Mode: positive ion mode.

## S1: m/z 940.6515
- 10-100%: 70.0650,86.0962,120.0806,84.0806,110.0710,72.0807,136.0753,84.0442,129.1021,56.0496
By mass alone: 136.0753 C8H10NO+, 129.1021 C6H13N2O+, 120.0806 C8H10N+, 110.0710 C5H8N3+, 86.0962 C5H12N+, 84.0806 C5H10N+, 84.0442 C4H6NO+, 72.0807 C4H10N+, 70.0650 C4H8N+, 56.0496 C3H6N+. Possible markers: 136.0753 (tyrosine immonium), 120.0806 (phenylalanine immonium), 110.0710 (histidine immonium). Retention time: 5.3 min.

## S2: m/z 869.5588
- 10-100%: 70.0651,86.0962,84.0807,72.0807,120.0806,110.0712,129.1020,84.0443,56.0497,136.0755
By mass alone: 136.0755 C8H10NO+, 129.1020 C6H13N2O+, 120.0806 C8H10N+, 110.0712 C5H8N3+, 86.0962 C5H12N+, 84.0807 C5H10N+, 84.0443 C4H6NO+, 72.0807 C4H10N+, 70.0651 C4H8N+, 56.0497 C3H6N+. Possible markers: 120.0806 (phenylalanine immonium), 110.0712 (histidine immonium), 86.0962 (leucine or isoleucine immonium). Retention time: 5.3 min.

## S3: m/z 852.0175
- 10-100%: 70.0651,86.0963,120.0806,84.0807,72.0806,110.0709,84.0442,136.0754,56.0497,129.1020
By mass alone: 136.0754 C8H10NO+, 129.1020 C6H13N2O+, 120.0806 C8H10N+, 110.0709 C5H8N3+, 86.0963 C5H12N+, 84.0807 C5H10N+, 84.0442 C4H6NO+, 72.0806 C4H10N+, 70.0651 C4H8N+, 56.0497 C3H6N+. Possible markers: 136.0754 (tyrosine immonium), 120.0806 (phenylalanine immonium), 110.0709 (histidine immonium). Retention time: 5.3 min.

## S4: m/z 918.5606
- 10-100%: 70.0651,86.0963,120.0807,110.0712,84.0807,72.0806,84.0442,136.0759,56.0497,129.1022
By mass alone: 136.0759 C8H10NO+, 129.1022 C6H13N2O+, 120.0807 C8H10N+, 110.0712 C5H8N3+, 86.0963 C5H12N+, 84.0807 C5H10N+, 84.0442 C4H6NO+, 72.0806 C4H10N+, 70.0651 C4H8N+, 56.0497 C3H6N+. Possible markers: 136.0759 (tyrosine immonium), 120.0807 (phenylalanine immonium), 110.0712 (histidine immonium). Retention time: 5.3 min.

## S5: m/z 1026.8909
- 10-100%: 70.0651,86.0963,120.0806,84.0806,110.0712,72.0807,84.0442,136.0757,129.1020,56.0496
By mass alone: 136.0757 C8H10NO+, 129.1020 C6H13N2O+, 120.0806 C8H10N+, 110.0712 C5H8N3+, 86.0963 C5H12N+, 84.0806 C5H10N+, 84.0442 C4H6NO+, 72.0807 C4H10N+, 70.0651 C4H8N+, 56.0496 C3H6N+. Possible markers: 136.0757 (tyrosine immonium), 120.0806 (phenylalanine immonium), 110.0712 (histidine immonium). Retention time: 5.3 min.

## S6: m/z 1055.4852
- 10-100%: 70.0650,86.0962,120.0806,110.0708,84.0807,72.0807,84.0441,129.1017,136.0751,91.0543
By mass alone: 136.0751 C8H10NO+, 129.1017 C6H13N2O+, 120.0806 C8H10N+, 110.0708 C5H8N3+, 91.0543 C7H7+, 86.0962 C5H12N+, 84.0807 C5H10N+, 84.0441 C4H6NO+, 72.0807 C4H10N+, 70.0650 C4H8N+. Possible markers: 136.0751 (tyrosine immonium), 120.0806 (phenylalanine immonium), 110.0708 (histidine immonium). Retention time: 5.4 min.

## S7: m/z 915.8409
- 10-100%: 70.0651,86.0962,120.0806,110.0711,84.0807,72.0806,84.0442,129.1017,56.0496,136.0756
By mass alone: 136.0756 C8H10NO+, 120.0806 C8H10N+, 110.0711 C5H8N3+, 86.0962 C5H12N+, 84.0807 C5H10N+, 84.0442 C4H6NO+, 72.0806 C4H10N+, 70.0651 C4H8N+, 56.0496 C3H6N+. Possible markers: 120.0806 (phenylalanine immonium), 110.0711 (histidine immonium), 86.0962 (leucine or isoleucine immonium). Retention time: 5.4 min.

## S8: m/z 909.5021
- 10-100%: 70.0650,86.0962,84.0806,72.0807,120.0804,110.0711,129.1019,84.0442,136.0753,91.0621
By mass alone: 136.0753 C8H10NO+, 129.1019 C6H13N2O+, 120.0804 C8H10N+, 110.0711 C5H8N3+, 86.0962 C5H12N+, 84.0806 C5H10N+, 84.0442 C4H6NO+, 72.0807 C4H10N+, 70.0650 C4H8N+. Possible markers: 120.0804 (phenylalanine immonium), 110.0711 (histidine immonium), 86.0962 (leucine or isoleucine immonium). Retention time: 5.4 min.

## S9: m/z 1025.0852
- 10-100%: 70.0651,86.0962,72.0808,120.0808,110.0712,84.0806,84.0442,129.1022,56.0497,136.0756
By mass alone: 136.0756 C8H10NO+, 129.1022 C6H13N2O+, 120.0808 C8H10N+, 110.0712 C5H8N3+, 86.0962 C5H12N+, 84.0806 C5H10N+, 84.0442 C4H6NO+, 72.0808 C4H10N+, 70.0651 C4H8N+, 56.0497 C3H6N+. Possible markers: 136.0756 (tyrosine immonium), 120.0808 (phenylalanine immonium), 110.0712 (histidine immonium). Retention time: 5.4 min.

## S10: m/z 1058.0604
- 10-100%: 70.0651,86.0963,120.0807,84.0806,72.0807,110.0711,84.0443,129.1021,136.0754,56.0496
By mass alone: 136.0754 C8H10NO+, 129.1021 C6H13N2O+, 120.0807 C8H10N+, 110.0711 C5H8N3+, 86.0963 C5H12N+, 84.0806 C5H10N+, 84.0443 C4H6NO+, 72.0807 C4H10N+, 70.0651 C4H8N+, 56.0496 C3H6N+. Possible markers: 136.0754 (tyrosine immonium), 120.0807 (phenylalanine immonium), 110.0711 (histidine immonium). Retention time: 5.4 min.

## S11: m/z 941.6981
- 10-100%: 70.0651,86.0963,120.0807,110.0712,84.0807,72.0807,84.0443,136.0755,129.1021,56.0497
By mass alone: 136.0755 C8H10NO+, 129.1021 C6H13N2O+, 120.0807 C8H10N+, 110.0712 C5H8N3+, 86.0963 C5H12N+, 84.0807 C5H10N+, 84.0443 C4H6NO+, 72.0807 C4H10N+, 70.0651 C4H8N+, 56.0497 C3H6N+. Possible markers: 136.0755 (tyrosine immonium), 120.0807 (phenylalanine immonium), 110.0712 (histidine immonium). Retention time: 5.4 min.

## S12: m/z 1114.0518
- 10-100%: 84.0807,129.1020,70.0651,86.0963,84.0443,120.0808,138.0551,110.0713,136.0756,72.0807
By mass alone: 138.0551 C7H8NO2+, 136.0756 C8H10NO+, 129.1020 C6H13N2O+, 120.0808 C8H10N+, 110.0713 C5H8N3+, 86.0963 C5H12N+, 84.0807 C5H10N+, 84.0443 C4H6NO+, 72.0807 C4H10N+, 70.0651 C4H8N+. Possible markers: 120.0808 (phenylalanine immonium), 110.0713 (histidine immonium), 86.0963 (leucine or isoleucine immonium). Retention time: 5.4 min.

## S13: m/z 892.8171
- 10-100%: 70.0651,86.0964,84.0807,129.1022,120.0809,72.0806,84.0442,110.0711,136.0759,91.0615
By mass alone: 136.0759 C8H10NO+, 129.1022 C6H13N2O+, 120.0809 C8H10N+, 110.0711 C5H8N3+, 86.0964 C5H12N+, 84.0807 C5H10N+, 84.0442 C4H6NO+, 72.0806 C4H10N+, 70.0651 C4H8N+. Possible markers: 136.0759 (tyrosine immonium), 120.0809 (phenylalanine immonium), 110.0711 (histidine immonium). Retention time: 5.4 min.

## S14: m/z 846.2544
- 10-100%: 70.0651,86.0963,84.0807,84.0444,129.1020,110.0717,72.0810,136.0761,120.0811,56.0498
By mass alone: 136.0761 C8H10NO+, 129.1020 C6H13N2O+, 120.0811 C8H10N+, 86.0963 C5H12N+, 84.0807 C5H10N+, 84.0444 C4H6NO+, 72.0810 C4H10N+, 70.0651 C4H8N+, 56.0498 C3H6N+. Possible markers: 136.0761 (tyrosine immonium), 120.0811 (phenylalanine immonium), 86.0963 (leucine or isoleucine immonium). Retention time: 5.4 min.

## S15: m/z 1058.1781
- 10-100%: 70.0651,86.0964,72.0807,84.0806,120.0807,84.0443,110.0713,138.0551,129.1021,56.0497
By mass alone: 138.0551 C7H8NO2+, 129.1021 C6H13N2O+, 120.0807 C8H10N+, 110.0713 C5H8N3+, 86.0964 C5H12N+, 84.0806 C5H10N+, 84.0443 C4H6NO+, 72.0807 C4H10N+, 70.0651 C4H8N+, 56.0497 C3H6N+. Possible markers: 120.0807 (phenylalanine immonium), 110.0713 (histidine immonium), 86.0964 (leucine or isoleucine immonium). Retention time: 5.4 min.

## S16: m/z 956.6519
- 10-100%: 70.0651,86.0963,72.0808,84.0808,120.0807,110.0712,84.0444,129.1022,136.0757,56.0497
By mass alone: 136.0757 C8H10NO+, 129.1022 C6H13N2O+, 120.0807 C8H10N+, 110.0712 C5H8N3+, 86.0963 C5H12N+, 84.0808 C5H10N+, 84.0444 C4H6NO+, 72.0808 C4H10N+, 70.0651 C4H8N+, 56.0497 C3H6N+. Possible markers: 120.0807 (phenylalanine immonium), 110.0712 (histidine immonium), 86.0963 (leucine or isoleucine immonium). Retention time: 5.4 min.

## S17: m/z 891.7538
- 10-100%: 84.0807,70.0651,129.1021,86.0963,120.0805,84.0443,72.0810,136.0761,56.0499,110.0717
By mass alone: 136.0761 C8H10NO+, 129.1021 C6H13N2O+, 120.0805 C8H10N+, 86.0963 C5H12N+, 84.0807 C5H10N+, 84.0443 C4H6NO+, 72.0810 C4H10N+, 70.0651 C4H8N+, 56.0499 C3H6N+. Possible markers: 136.0761 (tyrosine immonium), 120.0805 (phenylalanine immonium), 86.0963 (leucine or isoleucine immonium). Retention time: 5.5 min.

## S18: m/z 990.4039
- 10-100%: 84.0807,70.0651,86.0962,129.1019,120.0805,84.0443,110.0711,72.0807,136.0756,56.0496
By mass alone: 136.0756 C8H10NO+, 129.1019 C6H13N2O+, 120.0805 C8H10N+, 110.0711 C5H8N3+, 86.0962 C5H12N+, 84.0807 C5H10N+, 84.0443 C4H6NO+, 72.0807 C4H10N+, 70.0651 C4H8N+, 56.0496 C3H6N+. Possible markers: 136.0756 (tyrosine immonium), 120.0805 (phenylalanine immonium), 110.0711 (histidine immonium). Retention time: 5.5 min.

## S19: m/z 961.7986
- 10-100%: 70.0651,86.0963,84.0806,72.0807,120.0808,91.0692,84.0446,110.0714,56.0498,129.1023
By mass alone: 129.1023 C6H13N2O+, 120.0808 C8H10N+, 110.0714 C5H8N3+, 86.0963 C5H12N+, 84.0806 C5H10N+, 84.0446 C4H6NO+, 72.0807 C4H10N+, 70.0651 C4H8N+, 56.0498 C3H6N+. Possible markers: 120.0808 (phenylalanine immonium), 110.0714 (histidine immonium), 86.0963 (leucine or isoleucine immonium). Retention time: 5.5 min.

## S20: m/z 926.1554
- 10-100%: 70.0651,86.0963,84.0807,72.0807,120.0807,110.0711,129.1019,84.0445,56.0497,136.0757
By mass alone: 136.0757 C8H10NO+, 129.1019 C6H13N2O+, 120.0807 C8H10N+, 110.0711 C5H8N3+, 86.0963 C5H12N+, 84.0807 C5H10N+, 84.0445 C4H6NO+, 72.0807 C4H10N+, 70.0651 C4H8N+, 56.0497 C3H6N+. Possible markers: 120.0807 (phenylalanine immonium), 110.0711 (histidine immonium), 86.0963 (leucine or isoleucine immonium). Retention time: 5.5 min.

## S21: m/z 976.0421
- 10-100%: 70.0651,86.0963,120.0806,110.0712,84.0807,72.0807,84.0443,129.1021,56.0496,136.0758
By mass alone: 136.0758 C8H10NO+, 129.1021 C6H13N2O+, 120.0806 C8H10N+, 110.0712 C5H8N3+, 86.0963 C5H12N+, 84.0807 C5H10N+, 84.0443 C4H6NO+, 72.0807 C4H10N+, 70.0651 C4H8N+, 56.0496 C3H6N+. Possible markers: 136.0758 (tyrosine immonium), 120.0806 (phenylalanine immonium), 110.0712 (histidine immonium). Retention time: 5.6 min.

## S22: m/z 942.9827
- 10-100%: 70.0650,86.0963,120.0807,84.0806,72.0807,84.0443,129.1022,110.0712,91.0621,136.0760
By mass alone: 136.0760 C8H10NO+, 129.1022 C6H13N2O+, 120.0807 C8H10N+, 110.0712 C5H8N3+, 86.0963 C5H12N+, 84.0806 C5H10N+, 84.0443 C4H6NO+, 72.0807 C4H10N+, 70.0650 C4H8N+. Possible markers: 136.0760 (tyrosine immonium), 120.0807 (phenylalanine immonium), 110.0712 (histidine immonium). Retention time: 5.6 min.

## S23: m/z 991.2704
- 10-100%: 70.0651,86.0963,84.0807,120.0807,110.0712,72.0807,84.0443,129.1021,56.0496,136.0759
By mass alone: 136.0759 C8H10NO+, 129.1021 C6H13N2O+, 120.0807 C8H10N+, 110.0712 C5H8N3+, 86.0963 C5H12N+, 84.0807 C5H10N+, 84.0443 C4H6NO+, 72.0807 C4H10N+, 70.0651 C4H8N+, 56.0496 C3H6N+. Possible markers: 120.0807 (phenylalanine immonium), 110.0712 (histidine immonium), 86.0963 (leucine or isoleucine immonium). Retention time: 5.6 min.

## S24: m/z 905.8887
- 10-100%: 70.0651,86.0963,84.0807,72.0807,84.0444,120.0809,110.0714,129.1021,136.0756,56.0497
By mass alone: 136.0756 C8H10NO+, 129.1021 C6H13N2O+, 120.0809 C8H10N+, 110.0714 C5H8N3+, 86.0963 C5H12N+, 84.0807 C5H10N+, 84.0444 C4H6NO+, 72.0807 C4H10N+, 70.0651 C4H8N+, 56.0497 C3H6N+. Possible markers: 136.0756 (tyrosine immonium), 120.0809 (phenylalanine immonium), 110.0714 (histidine immonium). Retention time: 5.6 min.

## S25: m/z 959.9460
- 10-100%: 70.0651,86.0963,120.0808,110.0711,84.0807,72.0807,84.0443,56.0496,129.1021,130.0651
By mass alone: 130.0651 C9H8N+, 129.1021 C6H13N2O+, 120.0808 C8H10N+, 110.0711 C5H8N3+, 86.0963 C5H12N+, 84.0807 C5H10N+, 84.0443 C4H6NO+, 72.0807 C4H10N+, 70.0651 C4H8N+, 56.0496 C3H6N+. Possible markers: 120.0808 (phenylalanine immonium), 110.0711 (histidine immonium), 86.0963 (leucine or isoleucine immonium). Retention time: 5.6 min.

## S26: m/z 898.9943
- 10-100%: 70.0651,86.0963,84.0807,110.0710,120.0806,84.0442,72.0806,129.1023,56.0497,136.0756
By mass alone: 136.0756 C8H10NO+, 129.1023 C6H13N2O+, 120.0806 C8H10N+, 110.0710 C5H8N3+, 86.0963 C5H12N+, 84.0807 C5H10N+, 84.0442 C4H6NO+, 72.0806 C4H10N+, 70.0651 C4H8N+, 56.0497 C3H6N+. Possible markers: 136.0756 (tyrosine immonium), 120.0806 (phenylalanine immonium), 110.0710 (histidine immonium). Retention time: 5.6 min.

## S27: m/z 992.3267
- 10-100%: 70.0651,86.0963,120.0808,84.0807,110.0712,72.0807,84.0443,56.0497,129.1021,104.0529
By mass alone: 129.1021 C6H13N2O+, 120.0808 C8H10N+, 110.0712 C5H8N3+, 86.0963 C5H12N+, 84.0807 C5H10N+, 84.0443 C4H6NO+, 72.0807 C4H10N+, 70.0651 C4H8N+, 56.0497 C3H6N+. Possible markers: 120.0808 (phenylalanine immonium), 110.0712 (histidine immonium), 86.0963 (leucine or isoleucine immonium). Retention time: 5.6 min.

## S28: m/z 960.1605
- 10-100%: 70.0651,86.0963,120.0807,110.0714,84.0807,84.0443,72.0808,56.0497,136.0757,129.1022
By mass alone: 136.0757 C8H10NO+, 129.1022 C6H13N2O+, 120.0807 C8H10N+, 110.0714 C5H8N3+, 86.0963 C5H12N+, 84.0807 C5H10N+, 84.0443 C4H6NO+, 72.0808 C4H10N+, 70.0651 C4H8N+, 56.0497 C3H6N+. Possible markers: 120.0807 (phenylalanine immonium), 110.0714 (histidine immonium), 86.0963 (leucine or isoleucine immonium). Retention time: 5.6 min.

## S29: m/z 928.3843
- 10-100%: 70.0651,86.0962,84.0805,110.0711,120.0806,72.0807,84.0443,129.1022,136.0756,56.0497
By mass alone: 136.0756 C8H10NO+, 129.1022 C6H13N2O+, 120.0806 C8H10N+, 110.0711 C5H8N3+, 86.0962 C5H12N+, 84.0805 C5H10N+, 84.0443 C4H6NO+, 72.0807 C4H10N+, 70.0651 C4H8N+, 56.0497 C3H6N+. Possible markers: 120.0806 (phenylalanine immonium), 110.0711 (histidine immonium), 86.0962 (leucine or isoleucine immonium). Retention time: 5.6 min.

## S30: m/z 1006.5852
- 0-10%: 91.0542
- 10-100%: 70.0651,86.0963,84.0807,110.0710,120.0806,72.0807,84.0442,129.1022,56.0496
By mass alone: 129.1022 C6H13N2O+, 120.0806 C8H10N+, 110.0710 C5H8N3+, 91.0542 C7H7+, 86.0963 C5H12N+, 84.0807 C5H10N+, 84.0442 C4H6NO+, 72.0807 C4H10N+, 70.0651 C4H8N+, 56.0496 C3H6N+. Possible markers: 120.0806 (phenylalanine immonium), 110.0710 (histidine immonium), 86.0963 (leucine or isoleucine immonium). Retention time: 5.6 min.

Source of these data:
Organism or sample type: Mus musculus
Instrument: Q Exactive
Study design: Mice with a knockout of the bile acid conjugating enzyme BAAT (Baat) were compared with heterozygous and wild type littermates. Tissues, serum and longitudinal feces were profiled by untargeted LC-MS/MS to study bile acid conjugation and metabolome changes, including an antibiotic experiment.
This injection: extract: 70% methanol; genotype: Baat knockout; material: kidney
Project: BAAT knockout mouse metabolome
